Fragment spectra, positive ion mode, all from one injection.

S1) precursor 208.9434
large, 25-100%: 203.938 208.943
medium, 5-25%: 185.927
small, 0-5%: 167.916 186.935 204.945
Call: Reads as inorganic or metal-containing ion. (p = 0.80). Retention time: 2.5 min.

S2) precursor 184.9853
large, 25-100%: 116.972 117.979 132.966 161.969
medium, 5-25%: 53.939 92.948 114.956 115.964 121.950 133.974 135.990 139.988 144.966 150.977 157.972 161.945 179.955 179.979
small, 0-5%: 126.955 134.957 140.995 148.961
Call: Reads as inorganic or metal-containing ion. (p = 0.80). Retention time: 2.5 min.

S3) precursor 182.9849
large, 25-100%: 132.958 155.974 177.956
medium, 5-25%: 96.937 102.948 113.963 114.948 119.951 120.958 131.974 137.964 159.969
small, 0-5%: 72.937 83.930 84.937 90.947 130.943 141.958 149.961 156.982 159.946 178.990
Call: Reads as inorganic or metal-containing ion. (p = 0.80). Retention time: 2.3 min.

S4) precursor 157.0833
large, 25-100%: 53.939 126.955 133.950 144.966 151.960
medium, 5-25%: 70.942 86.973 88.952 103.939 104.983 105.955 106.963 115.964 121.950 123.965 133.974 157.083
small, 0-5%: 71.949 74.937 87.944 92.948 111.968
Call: Ion formula probably C6H14NaO3+. A better scan would help confirm this. Much of the strong signal is not assigned to this ion. Retention time: 2.0 min.

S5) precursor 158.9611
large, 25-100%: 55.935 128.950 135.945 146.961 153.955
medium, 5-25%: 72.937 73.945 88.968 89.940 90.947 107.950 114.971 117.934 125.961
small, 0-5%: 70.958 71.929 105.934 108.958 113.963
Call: Reads as inorganic or metal-containing ion. (p = 0.80). Retention time: 2.2 min.

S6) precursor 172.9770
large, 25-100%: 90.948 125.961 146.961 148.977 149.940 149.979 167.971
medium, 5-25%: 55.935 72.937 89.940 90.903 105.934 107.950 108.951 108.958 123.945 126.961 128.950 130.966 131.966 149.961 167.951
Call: Reads as inorganic or metal-containing ion. (p = 0.80). Retention time: 2.1 min.

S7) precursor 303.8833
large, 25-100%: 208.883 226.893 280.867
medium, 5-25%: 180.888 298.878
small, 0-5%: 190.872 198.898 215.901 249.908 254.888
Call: Reads as inorganic or metal-containing ion. (p = 0.80). Retention time: 2.3 min.

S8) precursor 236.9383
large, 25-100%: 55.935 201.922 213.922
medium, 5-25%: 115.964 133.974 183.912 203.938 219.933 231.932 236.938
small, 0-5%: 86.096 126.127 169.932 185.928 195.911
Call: Reads as inorganic or metal-containing ion. (p = 0.80). Retention time: 2.4 min.

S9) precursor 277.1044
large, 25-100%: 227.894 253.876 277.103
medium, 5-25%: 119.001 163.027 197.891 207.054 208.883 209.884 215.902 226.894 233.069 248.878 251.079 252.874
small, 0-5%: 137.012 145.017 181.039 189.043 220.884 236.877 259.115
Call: Ion formula probably C10H22KO6+. Another ion of the same compound would help confirm this. Much of the strong signal is not assigned to this ion. Retention time: 2.5 min.

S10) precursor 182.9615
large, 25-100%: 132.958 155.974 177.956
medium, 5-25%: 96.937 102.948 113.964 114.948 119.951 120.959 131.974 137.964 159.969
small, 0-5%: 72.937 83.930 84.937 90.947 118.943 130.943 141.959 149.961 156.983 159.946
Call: Reads as inorganic or metal-containing ion. (p = 0.80). Retention time: 2.5 min.

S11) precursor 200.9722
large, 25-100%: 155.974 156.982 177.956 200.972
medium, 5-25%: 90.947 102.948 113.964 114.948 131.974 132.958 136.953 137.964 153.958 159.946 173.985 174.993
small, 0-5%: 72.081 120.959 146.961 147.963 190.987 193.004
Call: Reads as inorganic or metal-containing ion. (p = 0.80). Retention time: 2.3 min.

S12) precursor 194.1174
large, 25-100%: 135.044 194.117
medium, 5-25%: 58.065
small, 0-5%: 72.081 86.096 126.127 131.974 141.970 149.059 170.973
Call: C11H16NO2+; most likely C11H16NO2 as [M]+. No structure assigned. (p = 0.86). Retention time: 2.2 min.
Fragment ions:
m/z 58.065 C3H8N+
m/z 135.044 C8H7O2+ loss of C3H9N
m/z 194.117 C11H16NO2+ precursor
Ranked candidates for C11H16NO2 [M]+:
(4-carboxyphenyl)methyl-trimethylazanium, C[N+](C)(C)Cc1ccc(C(=O)O)cc1 0.52
(3-carboxyphenyl)methyl-trimethylazanium, C[N+](C)(C)Cc1cccc(C(=O)O)c1 0.06
none of these 0.42

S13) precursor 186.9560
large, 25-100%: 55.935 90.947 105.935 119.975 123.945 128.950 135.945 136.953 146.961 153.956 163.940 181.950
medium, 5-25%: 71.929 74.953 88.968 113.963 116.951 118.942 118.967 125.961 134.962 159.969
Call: Reads as inorganic or metal-containing ion. (p = 0.80). Retention time: 2.6 min.

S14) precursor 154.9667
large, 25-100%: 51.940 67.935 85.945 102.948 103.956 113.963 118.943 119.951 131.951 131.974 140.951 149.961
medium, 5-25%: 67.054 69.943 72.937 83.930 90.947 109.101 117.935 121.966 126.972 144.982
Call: Reads as inorganic or metal-containing ion. (p = 0.80). Retention time: 2.4 min.

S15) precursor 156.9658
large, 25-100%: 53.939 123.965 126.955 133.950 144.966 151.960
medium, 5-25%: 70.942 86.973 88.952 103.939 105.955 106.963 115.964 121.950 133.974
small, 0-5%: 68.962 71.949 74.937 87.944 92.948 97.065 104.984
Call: Reads as inorganic or metal-containing ion. (p = 0.80). Retention time: 2.6 min.

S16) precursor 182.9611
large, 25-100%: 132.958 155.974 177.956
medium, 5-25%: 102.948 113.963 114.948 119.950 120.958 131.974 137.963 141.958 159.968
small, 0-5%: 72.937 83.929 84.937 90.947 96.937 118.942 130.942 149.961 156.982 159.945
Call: Reads as inorganic or metal-containing ion. (p = 0.80). Retention time: 1.9 min.

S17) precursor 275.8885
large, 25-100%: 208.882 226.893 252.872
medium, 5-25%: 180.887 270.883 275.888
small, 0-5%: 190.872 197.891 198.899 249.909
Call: Reads as inorganic or metal-containing ion. (p = 0.80). Retention time: 2.0 min.

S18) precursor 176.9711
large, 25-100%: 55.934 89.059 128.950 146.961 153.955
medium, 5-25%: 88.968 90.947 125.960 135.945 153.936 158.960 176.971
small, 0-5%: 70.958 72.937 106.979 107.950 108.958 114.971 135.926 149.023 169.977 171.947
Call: Reads as inorganic or metal-containing ion. (p = 0.80). Retention time: 1.9 min.

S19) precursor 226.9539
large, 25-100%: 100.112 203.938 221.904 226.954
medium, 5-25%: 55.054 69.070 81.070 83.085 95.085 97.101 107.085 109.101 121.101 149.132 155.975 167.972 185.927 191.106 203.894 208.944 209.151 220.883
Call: Probably not a sample metabolite as such: iron adduct ion, FeC3H9NO5S+. A better scan would help confirm this. (p = 0.76). Retention time: 2.5 min.

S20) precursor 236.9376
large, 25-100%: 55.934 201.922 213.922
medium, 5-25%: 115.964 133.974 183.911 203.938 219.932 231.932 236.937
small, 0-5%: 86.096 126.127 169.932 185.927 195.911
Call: Reads as inorganic or metal-containing ion. (p = 0.80). Retention time: 1.9 min.

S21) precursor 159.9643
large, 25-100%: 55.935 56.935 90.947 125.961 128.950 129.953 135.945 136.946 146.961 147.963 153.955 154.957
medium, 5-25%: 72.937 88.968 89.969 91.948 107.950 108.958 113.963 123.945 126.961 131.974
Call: Reads as inorganic or metal-containing ion. (p = 0.80). Retention time: 2.4 min.

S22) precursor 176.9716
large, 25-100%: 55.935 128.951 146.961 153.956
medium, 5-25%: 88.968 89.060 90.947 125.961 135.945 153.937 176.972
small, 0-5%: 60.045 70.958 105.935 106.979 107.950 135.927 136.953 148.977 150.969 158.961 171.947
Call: Reads as inorganic or metal-containing ion. (p = 0.80). Retention time: 2.5 min.

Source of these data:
Run details: method: laboratory 16; run type: blank
Data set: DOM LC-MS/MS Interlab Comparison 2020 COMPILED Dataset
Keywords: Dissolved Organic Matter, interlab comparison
